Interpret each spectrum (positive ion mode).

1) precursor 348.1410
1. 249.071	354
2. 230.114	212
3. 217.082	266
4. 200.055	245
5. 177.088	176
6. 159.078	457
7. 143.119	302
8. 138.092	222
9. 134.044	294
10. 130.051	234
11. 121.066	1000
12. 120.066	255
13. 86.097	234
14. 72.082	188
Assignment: Fragments with one fitting formula: 120.066 C4H10NO3+, 86.097 C5H12N+, 72.082 C4H10N+. Candidate ion formulas, none certain: C13H22N3O8+, score 0.39. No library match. Retention 21 s.

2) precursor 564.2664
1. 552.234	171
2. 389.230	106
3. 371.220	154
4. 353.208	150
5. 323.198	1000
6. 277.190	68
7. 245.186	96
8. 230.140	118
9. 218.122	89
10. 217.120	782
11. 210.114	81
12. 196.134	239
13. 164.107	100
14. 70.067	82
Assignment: Fragments with one fitting formula: 70.067 C4H8N+. No formula scored well. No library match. Retention 147 s.

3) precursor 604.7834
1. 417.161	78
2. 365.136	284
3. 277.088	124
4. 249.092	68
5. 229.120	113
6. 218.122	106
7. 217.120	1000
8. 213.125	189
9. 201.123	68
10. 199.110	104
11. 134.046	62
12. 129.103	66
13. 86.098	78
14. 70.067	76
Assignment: Fragments with one fitting formula: 86.098 C5H12N+, 70.067 C4H8N+. No formula scored well. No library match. Retention 159 s.

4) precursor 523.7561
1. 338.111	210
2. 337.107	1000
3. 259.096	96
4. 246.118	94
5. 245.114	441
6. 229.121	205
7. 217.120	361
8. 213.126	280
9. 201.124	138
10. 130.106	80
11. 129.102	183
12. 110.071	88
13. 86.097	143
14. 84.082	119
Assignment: Fragments with one fitting formula: 86.097 C5H12N+, 84.082 C5H10N+. No formula scored well. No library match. Retention 159 s.

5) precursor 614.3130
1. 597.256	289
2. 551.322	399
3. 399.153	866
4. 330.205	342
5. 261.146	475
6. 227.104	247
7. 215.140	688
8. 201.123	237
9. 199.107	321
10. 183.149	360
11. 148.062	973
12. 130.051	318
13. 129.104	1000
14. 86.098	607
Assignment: Fragments with one fitting formula: 86.098 C5H12N+. No formula scored well. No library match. Retention 173 s.

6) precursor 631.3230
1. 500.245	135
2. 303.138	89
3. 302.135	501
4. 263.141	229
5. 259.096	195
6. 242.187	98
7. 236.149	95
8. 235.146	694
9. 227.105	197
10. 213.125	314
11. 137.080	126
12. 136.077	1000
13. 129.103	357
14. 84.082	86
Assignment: Fragments with one fitting formula: 84.082 C5H10N+. No formula scored well. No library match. Retention 174 s.

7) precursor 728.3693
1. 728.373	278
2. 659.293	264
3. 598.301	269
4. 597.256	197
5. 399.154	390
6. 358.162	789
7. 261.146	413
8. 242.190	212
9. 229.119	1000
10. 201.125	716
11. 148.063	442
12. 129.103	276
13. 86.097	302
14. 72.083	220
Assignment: Fragments with one fitting formula: 86.097 C5H12N+. No formula scored well. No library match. Retention 183 s.

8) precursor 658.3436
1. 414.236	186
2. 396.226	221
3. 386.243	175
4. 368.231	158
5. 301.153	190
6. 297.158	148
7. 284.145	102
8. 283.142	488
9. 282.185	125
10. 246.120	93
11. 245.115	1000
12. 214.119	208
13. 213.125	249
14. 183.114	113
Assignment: No formula scored well. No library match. Retention 184 s.

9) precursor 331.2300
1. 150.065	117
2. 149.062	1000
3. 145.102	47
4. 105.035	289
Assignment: Ion formula probably C21H31O3+. A better scan would help confirm this. Retention 297 s.

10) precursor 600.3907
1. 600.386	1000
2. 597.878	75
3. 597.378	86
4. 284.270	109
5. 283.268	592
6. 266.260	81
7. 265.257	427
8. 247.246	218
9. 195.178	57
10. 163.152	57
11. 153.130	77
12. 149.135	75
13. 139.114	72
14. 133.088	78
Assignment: Fragments with one fitting formula: 149.135 C11H17+. No formula scored well. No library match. Retention 430 s.

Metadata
Species: Homo sapiens
MS platform: maXis
Preparation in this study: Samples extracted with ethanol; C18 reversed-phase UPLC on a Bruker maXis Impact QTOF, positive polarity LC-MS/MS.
Method: C18 RP-UPLC maXis Impact positive mode
Material: feces
Clinical group: healthy late preterm infant
